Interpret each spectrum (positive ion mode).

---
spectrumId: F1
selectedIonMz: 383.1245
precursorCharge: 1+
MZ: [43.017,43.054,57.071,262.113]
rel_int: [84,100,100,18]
ann: ["C2H3O+","C3H7+",null,null]
Best ion formula, uncertain: C20H24KO5+. Another ion of the same compound would help confirm this. (p = 0.71). It comes off at 152 s.

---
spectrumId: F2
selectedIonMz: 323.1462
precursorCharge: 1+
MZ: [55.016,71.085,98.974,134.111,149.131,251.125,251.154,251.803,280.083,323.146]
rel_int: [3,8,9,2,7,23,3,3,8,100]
ann: ["CH4NaO+","C5H11+",null,null,"C11H17+ (loss of C4H7NaO6)","C12H20NaO4+ (loss of C3H4O2)",null,null,null,"C15H24NaO6+ precursor"]
Best ion formula, uncertain: C15H24NaO6+. This scan alone may not settle the call. (p = 0.76). It comes off at 141 s.
Chance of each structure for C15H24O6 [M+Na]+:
- 2-[2-(2-prop-2-enoyloxypropoxy)propoxy]propyl prop-2-enoate, C=CC(=O)OCC(C)OCC(C)OCC(C)OC(=O)C=C 25%
- C=CC(=O)OC(C)COCC(C)OCC(C)OC(=O)C=C 4%
- C=CC(=O)OCCOCC(C)(C)COCCOC(=O)C=C 3%
- other 68%

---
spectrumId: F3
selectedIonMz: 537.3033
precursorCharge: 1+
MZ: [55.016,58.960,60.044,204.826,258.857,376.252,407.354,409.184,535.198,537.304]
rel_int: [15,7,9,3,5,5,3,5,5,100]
Best ion formula, uncertain: C27H46NaO9+. This scan alone may not settle the call. It comes off at 141 s.

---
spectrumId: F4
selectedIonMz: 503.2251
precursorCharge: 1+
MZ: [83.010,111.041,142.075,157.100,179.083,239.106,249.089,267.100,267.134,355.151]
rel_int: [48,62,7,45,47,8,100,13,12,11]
ann: ["C2H4NaO2+","C4H8NaO2+",null,"C12H13+",null,"C16H15O2+",null,null,"C16H20NaO2+","C19H24NaO5+ (loss of C6H12O4)"]
Best ion formula, uncertain: C25H36NaO9+. Another ion of the same compound would help confirm this. (p = 0.60). It comes off at 149 s.

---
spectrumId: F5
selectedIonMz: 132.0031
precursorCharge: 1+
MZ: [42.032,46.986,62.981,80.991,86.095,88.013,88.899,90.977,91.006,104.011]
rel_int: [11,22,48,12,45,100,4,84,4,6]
Probably not a sample metabolite as such: salt cluster ion, C3H4NO2Na2+. This scan alone may not settle the call. (p = 0.95). It comes off at 130 s.

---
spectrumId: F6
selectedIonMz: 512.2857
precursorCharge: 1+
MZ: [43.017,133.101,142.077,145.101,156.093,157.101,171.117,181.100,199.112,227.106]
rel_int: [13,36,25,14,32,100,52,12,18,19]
ann: ["C2H3O+","C10H13+","C11H10+•","C11H13+","C12H12+•","C12H13+","C13H15+","C14H13+","C14H15O+","C15H15O2+"]
Ion C26H42NO9+, likely [M+NH4]+ of C26H38O9; structure open. (p = 0.78). It comes off at 166 s.

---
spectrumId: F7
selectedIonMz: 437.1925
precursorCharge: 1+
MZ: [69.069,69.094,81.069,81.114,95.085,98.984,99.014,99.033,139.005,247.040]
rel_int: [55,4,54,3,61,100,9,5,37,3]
ann: ["C5H9+",null,"C6H9+",null,"C7H11+",null,null,null,null,null]
Best ion formula, uncertain: C24H30NaO6+. (p = 0.79). It comes off at 146 s.

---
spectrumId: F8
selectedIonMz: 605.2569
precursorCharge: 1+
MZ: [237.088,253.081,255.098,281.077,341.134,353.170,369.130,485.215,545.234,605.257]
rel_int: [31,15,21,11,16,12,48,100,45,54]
ann: ["C14H14NaO2+",null,"C14H16NaO3+","C15H14NaO4+","C18H22NaO5+","C20H26NaO4+","C19H22NaO6+",null,"C27H38NaO10+ (loss of C2H4O2)","C29H42NaO12+ precursor"]
Ion C29H42NaO12+, likely [M+Na]+ of C29H42O12; structure open. (p = 0.84). It comes off at 156 s.

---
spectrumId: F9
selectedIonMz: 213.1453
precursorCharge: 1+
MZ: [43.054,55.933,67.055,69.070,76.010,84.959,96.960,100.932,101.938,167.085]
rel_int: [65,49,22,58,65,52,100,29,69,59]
By mass alone: 43.054 C3H7+. No confident formula. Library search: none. It comes off at 106 s.

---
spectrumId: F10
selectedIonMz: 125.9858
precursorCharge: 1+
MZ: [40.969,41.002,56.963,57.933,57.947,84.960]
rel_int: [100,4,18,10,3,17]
Reads as inorganic or metal-containing ion. (p = 0.80). It comes off at 145 s.

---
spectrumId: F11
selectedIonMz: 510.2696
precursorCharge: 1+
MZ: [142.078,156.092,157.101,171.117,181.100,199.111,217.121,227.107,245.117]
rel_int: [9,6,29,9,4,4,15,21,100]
ann: [null,null,"C12H13+","C13H15+",null,"C14H15O+","C14H17O2+","C15H15O2+","C15H17O3+"]
Ion C26H40NO9+, likely [M+NH4]+ of C26H36O9; structure open. (p = 0.83). It comes off at 163 s.

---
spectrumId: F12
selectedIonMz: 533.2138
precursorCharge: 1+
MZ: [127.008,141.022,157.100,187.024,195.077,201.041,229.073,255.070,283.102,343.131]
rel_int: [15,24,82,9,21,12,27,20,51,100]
ann: [null,null,"C12H13+","C7H7O6+","C9H16KO2+",null,null,"C8H15O9+","C10H19O9+","C18H24KO4+ (loss of C8H14O5)"]
Ion C26H38KO9+, likely [M+K]+ of C26H38O9; structure open. Another ion of the same compound would help confirm this. (p = 0.79). It comes off at 167 s.

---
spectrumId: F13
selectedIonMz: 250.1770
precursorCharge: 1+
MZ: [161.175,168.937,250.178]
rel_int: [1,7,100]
Ion formula C13H25NNaO2+; adduct and structure open. Another ion of the same compound would help confirm this. It comes off at 113 s.

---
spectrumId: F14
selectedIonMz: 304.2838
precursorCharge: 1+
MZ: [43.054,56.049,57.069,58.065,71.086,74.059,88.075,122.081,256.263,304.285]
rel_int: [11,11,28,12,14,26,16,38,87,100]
ann: ["C3H7+","C3H6N+","C4H9+","C3H8N+","C5H11+","C3H8NO+","C4H10NO+","C4H12NO3+ (loss of C13H26)","C16H34NO+ (loss of CH4O2)","C17H38NO3+ precursor"]
[M+H]+ of C17H37NO3; a weak lead is N,N-bis(2-hydroxyethyl)tridecan-1-amine oxide, CCCCCCCCCCCCC[N+]([O-])(CCO)CCO or something close to it. (p = 0.54). It comes off at 100 s.
Chance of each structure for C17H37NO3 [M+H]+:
- N,N-bis(2-hydroxyethyl)tridecan-1-amine oxide, CCCCCCCCCCCCC[N+]([O-])(CCO)CCO 54%
- other 46%

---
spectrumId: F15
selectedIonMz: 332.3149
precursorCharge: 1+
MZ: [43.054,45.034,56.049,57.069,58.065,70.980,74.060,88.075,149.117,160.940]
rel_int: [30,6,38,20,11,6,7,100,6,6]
ann: ["C3H7+","C2H5O+","C3H6N+","C4H9+","C3H8N+",null,"C3H8NO+","C4H10NO+","C7H17O3+ (loss of C12H25N)",null]
Ion C19H42NO3+, likely [M+H]+ of C19H41NO3; structure open. (p = 0.83). It comes off at 108 s.
Chance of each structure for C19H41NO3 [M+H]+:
- CCCCCCCCCCCCCCC[N+]([O-])(CCO)CCO (in silico) 16%
- other 84%

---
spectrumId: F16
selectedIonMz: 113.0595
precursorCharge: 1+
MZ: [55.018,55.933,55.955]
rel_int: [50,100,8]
Best ion formula, uncertain: C6H9O2+. Some main peaks are unassigned, so the spectrum may be mixed. It comes off at 124 s.

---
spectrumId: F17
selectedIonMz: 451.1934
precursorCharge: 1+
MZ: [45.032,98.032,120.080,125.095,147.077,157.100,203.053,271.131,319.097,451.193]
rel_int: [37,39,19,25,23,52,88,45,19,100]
Losses from the precursor: C6H12O6 to 271.131. By mass alone: 120.080 C8H10N+, 45.032 C2H5O+. Commonly read as 120.080 (phenylalanine immonium), though other structures fit. No confident formula. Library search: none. It comes off at 85 s.

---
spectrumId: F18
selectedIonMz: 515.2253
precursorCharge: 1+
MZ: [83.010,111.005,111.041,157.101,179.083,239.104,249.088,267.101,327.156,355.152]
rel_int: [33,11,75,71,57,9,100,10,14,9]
ann: ["C2H4NaO2+","C3H4NaO3+","C4H8NaO2+","C12H13+",null,"C14H16NaO2+","C15H14NaO2+","C17H15O3+",null,null]
Ion C26H36NaO9+, likely [M+Na]+ of C26H36O9; structure open. Another ion of the same compound would help confirm this. (p = 0.76). It comes off at 159 s.

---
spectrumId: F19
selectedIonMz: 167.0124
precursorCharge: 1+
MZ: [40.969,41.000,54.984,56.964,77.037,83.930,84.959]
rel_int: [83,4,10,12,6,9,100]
Reads as inorganic or metal-containing ion. (p = 0.80). It comes off at 155 s.

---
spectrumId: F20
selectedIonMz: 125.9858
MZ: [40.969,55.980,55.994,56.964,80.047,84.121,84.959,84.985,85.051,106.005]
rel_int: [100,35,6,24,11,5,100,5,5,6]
Reads as inorganic or metal-containing ion. (p = 0.80). It comes off at 83 s.

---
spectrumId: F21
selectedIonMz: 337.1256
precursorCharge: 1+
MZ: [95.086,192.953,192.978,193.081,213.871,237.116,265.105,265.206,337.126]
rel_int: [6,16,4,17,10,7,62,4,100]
ann: ["C7H11+",null,null,null,null,null,null,null,"C15H22NaO7+ precursor"]
Ion C15H22NaO7+, likely [M+Na]+ of C15H22O7; structure open. This scan alone may not settle the call. (p = 0.90). It comes off at 125 s.

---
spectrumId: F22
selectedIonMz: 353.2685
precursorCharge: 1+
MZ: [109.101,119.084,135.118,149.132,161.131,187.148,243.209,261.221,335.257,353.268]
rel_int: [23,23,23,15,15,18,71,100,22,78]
ann: ["C8H13+",null,null,"C11H17+",null,"C14H19+ (loss of C7H18O4)","C18H27+ (loss of C3H10O4)","C18H29O+ (loss of C3H8O3)","C21H35O3+ (loss of H2O)","C21H37O4+ precursor"]
Ion C21H37O4+, likely [M+H]+ of C21H36O4; structure open. (p = 0.94). It comes off at 119 s.

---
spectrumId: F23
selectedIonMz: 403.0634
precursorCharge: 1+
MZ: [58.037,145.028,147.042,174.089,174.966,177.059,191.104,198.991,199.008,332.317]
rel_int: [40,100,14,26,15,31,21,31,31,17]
Ion formula C17H16NaO10+; adduct and structure open. This scan alone may not settle the call. It comes off at 93 s.

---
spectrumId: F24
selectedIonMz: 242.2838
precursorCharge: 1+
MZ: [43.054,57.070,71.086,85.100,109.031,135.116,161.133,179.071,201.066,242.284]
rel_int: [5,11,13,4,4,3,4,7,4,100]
Ion formula C16H36N+; adduct and structure open. It comes off at 115 s.

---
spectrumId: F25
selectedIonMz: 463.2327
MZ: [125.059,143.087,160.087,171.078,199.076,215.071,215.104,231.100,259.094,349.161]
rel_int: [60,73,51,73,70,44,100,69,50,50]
Best ion formula, uncertain: C25H35O8+. This scan alone may not settle the call. It comes off at 158 s.

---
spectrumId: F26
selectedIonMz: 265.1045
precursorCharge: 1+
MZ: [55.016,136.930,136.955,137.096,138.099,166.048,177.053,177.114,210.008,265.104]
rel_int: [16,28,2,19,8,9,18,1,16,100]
Best ion formula, uncertain: C12H18NaO5+. This scan alone may not settle the call. It comes off at 124 s.

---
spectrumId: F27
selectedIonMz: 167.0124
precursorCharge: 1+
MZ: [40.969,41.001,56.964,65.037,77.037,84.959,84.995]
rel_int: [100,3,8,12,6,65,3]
Reads as inorganic or metal-containing ion. (p = 0.80). It comes off at 108 s.

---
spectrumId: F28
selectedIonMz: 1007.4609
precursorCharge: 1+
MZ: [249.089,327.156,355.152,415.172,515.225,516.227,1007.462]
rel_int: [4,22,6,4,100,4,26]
Best ion formula, uncertain: C52H72NaO18+. (p = 0.85). It comes off at 160 s.

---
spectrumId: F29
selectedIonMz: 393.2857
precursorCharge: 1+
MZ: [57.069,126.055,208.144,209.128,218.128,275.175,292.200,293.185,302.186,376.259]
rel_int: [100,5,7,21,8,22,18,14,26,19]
ann: ["C4H9+","C6H8NO2+","C11H18N3O+ (loss of C10H19NO2)","C11H17N2O2+ (loss of C10H20N2O)","C12H16N3O+ (loss of C9H21NO2)","C16H23N2O2+ (loss of C5H14N2O)","C16H26N3O2+ (loss of C5H11NO)","C16H25N2O3+ (loss of C5H12N2)","C19H26O3+•","C21H34N3O3+ (loss of NH3)"]
Likely CC(C)(C)C(=O)Nc1cc(NC(=O)C(C)(C)C)cc(NC(=O)C(C)(C)C)c1 (C21H33N3O3, [M+NH4]+). (p = 0.71). It comes off at 137 s.
Chance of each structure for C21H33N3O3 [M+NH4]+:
- CC(C)(C)C(=O)Nc1cc(NC(=O)C(C)(C)C)cc(NC(=O)C(C)(C)C)c1 71%
- CC(C)(C)C(=O)Nc1cccc(NC(=O)C(C)(C)C)c1NC(=O)C(C)(C)C 4%
- other 25%

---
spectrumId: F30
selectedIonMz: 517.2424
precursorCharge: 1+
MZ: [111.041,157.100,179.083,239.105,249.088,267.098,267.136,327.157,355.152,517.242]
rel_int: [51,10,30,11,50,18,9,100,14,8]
ann: [null,"C12H13+",null,"C16H15O2+","C17H13O2+",null,"C18H19O2+","C20H23O4+ (loss of C8H14O5)","C21H23O5+ (loss of C7H14O4)","C28H37O9+ precursor"]
Best ion formula, uncertain: C28H37O9+. This scan alone may not settle the call. (p = 0.69). It comes off at 170 s.

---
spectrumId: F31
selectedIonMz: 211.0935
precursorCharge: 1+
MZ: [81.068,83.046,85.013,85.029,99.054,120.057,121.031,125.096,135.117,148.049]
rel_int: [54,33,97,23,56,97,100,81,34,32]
By mass alone: 85.029 C4H5O2+. No confident formula. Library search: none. It comes off at 92 s.

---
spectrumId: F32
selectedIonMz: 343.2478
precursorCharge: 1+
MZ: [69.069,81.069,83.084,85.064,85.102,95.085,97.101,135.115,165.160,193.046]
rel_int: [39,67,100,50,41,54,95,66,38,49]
ann: ["C5H9+","C6H9+","C6H11+","C5H9O+","C6H13+","C7H11+","C7H13+","C10H15+",null,null]
Best ion formula, uncertain: C19H35O5+. (p = 0.60). It comes off at 128 s.

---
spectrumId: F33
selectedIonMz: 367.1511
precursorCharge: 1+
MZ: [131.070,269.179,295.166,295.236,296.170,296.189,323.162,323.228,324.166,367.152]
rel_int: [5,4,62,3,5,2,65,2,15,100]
ann: ["C6H11O3+",null,null,null,null,null,"C19H24NaO3+ (loss of CO2)",null,null,"C20H24NaO5+ precursor"]
Best ion formula, uncertain: C20H24NaO5+. This scan alone may not settle the call. (p = 0.86). It comes off at 151 s.

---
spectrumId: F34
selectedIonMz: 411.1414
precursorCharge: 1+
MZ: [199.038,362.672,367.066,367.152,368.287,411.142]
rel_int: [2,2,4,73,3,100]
ann: [null,null,null,"C20H24NaO5+ (loss of CO2)",null,"C21H24NaO7+ precursor"]
Best ion formula, uncertain: C21H24NaO7+. This scan alone may not settle the call. (p = 0.88). It comes off at 140 s.

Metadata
Sample origin: Thapsia garganica
Preparation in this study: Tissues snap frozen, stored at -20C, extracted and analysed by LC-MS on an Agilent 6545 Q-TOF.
Project: Thapsia Chemical Defense
